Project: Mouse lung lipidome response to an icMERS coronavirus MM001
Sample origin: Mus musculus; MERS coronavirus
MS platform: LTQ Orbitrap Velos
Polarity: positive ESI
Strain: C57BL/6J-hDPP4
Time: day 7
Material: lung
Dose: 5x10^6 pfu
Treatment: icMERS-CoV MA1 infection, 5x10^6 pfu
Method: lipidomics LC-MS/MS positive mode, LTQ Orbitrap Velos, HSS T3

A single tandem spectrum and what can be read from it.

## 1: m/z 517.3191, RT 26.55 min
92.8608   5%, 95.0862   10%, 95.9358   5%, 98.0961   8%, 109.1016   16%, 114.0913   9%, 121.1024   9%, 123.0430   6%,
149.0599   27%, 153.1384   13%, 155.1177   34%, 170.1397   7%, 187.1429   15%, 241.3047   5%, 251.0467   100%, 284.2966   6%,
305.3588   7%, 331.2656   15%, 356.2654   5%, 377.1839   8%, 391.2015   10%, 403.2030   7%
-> Fragments with one fitting formula: 153.1384 C9H17N2+, 121.1024 C9H13+, 109.1016 C8H13+, 98.0961 C6H12N+, 95.0862 C7H11+.
